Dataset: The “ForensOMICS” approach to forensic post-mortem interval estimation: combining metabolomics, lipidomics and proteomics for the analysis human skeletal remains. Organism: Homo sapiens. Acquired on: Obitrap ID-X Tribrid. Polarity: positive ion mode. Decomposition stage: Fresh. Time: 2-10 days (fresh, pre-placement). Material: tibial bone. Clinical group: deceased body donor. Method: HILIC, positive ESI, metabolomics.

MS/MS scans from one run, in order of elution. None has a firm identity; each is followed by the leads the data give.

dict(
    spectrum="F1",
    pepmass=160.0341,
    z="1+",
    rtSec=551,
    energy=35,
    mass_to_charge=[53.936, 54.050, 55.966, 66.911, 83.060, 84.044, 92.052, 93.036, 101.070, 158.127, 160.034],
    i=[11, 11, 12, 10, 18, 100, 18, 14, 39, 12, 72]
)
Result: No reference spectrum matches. Formula: undetermined.

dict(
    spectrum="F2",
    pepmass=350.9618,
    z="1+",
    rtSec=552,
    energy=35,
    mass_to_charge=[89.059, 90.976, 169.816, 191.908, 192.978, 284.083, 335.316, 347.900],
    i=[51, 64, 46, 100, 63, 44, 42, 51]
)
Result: Reads as inorganic or metal-containing ion. (p = 0.65)

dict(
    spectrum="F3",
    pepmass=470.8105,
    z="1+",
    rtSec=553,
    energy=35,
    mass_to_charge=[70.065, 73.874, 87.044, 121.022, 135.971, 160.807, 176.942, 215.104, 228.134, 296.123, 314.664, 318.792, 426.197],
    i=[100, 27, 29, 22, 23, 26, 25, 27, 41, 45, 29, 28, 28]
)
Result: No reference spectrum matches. Formula: undetermined. The spectrum may be mixed.

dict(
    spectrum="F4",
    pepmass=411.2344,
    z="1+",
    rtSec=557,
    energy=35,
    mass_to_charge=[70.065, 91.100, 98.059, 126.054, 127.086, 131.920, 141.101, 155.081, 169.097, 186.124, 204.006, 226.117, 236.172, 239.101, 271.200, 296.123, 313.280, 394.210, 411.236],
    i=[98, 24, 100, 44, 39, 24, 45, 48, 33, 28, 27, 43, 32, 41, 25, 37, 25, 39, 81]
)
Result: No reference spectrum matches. Formula: undetermined.

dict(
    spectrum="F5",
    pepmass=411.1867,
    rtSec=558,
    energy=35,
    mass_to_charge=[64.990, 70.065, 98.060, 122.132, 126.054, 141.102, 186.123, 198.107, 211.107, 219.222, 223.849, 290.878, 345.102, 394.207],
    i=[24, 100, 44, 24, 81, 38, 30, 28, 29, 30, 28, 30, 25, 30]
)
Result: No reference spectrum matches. Formula: undetermined.

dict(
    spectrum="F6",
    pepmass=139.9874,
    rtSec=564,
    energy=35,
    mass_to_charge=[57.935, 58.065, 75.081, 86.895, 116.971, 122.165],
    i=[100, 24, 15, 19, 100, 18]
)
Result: Reads as inorganic or metal-containing ion. A better scan would help confirm this. (p = 0.78)

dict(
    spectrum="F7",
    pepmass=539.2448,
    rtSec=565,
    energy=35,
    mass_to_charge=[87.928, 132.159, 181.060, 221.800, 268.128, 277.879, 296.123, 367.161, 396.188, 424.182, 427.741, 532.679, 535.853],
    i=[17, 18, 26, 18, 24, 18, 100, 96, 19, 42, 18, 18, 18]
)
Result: Tentative composition C23H35N6O9+. (p = 0.65).
Peaks:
  m/z 181.060 C8H9N2O3+
  m/z 268.128 C12H18N3O4+
  m/z 296.123 C13H18N3O5+
  m/z 367.161 C18H25NO7+•

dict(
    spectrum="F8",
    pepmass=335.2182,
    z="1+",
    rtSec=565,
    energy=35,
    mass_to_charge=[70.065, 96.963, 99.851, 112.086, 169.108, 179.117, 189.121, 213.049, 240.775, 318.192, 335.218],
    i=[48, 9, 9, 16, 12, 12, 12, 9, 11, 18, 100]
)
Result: Tentative composition C16H27N6O2+. (p = 0.51).
Peaks:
  m/z 70.065 C4H8N+
  m/z 112.086 C5H10N3+
  m/z 169.108 C7H13N4O+ loss of C9H14N2O
  m/z 179.117 C10H15N2O+ loss of C6H12N4O
  m/z 335.218 C16H27N6O2+ (precursor)
Possible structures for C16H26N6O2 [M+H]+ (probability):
  NC(N)=NCCCC(N)C(=O)NCC(=O)NCCc1ccccc1 (in silico) 0.14
  something else 0.86
